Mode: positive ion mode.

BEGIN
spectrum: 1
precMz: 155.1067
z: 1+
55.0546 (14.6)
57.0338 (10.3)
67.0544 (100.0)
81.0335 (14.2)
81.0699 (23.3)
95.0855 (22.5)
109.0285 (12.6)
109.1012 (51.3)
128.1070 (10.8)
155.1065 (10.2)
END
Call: C9H15O2+; most likely C9H14O2 as [M+H]+. No structure assigned. Confidence 0.83. tR 3 s.
Peak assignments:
55.0546 = C4H7+
57.0338 = C3H5O+
67.0544 = C5H7+
81.0335 = C5H5O+
81.0699 = C6H9+
95.0855 = C7H11+
109.1012 = C8H13+
155.1065 = C9H15O2+ precursor

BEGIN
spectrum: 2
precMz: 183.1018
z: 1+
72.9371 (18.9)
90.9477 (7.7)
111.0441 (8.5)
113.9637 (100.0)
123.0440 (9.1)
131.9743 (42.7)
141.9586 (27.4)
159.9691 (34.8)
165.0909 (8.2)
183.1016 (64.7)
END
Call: Reads as inorganic or metal-containing ion. Confidence 0.80. tR 13 s.

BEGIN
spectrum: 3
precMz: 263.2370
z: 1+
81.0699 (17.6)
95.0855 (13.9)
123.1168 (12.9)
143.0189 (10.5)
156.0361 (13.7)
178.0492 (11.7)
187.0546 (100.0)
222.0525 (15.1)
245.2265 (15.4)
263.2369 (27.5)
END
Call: The ion is C18H31O+. A better scan would help confirm this. Some main peaks are unassigned, so the spectrum may be mixed. tR 14 s.

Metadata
Organism or sample type: Alternaria
Instrument: Q Exactive
Extract: ethyl acetate
Material: fungal culture extract
Time: 3 weeks
Method: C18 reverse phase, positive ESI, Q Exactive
Data set: Chemical and Genetic Fungal Diversity
Tags: LCMS, ALTERNARIA
Repository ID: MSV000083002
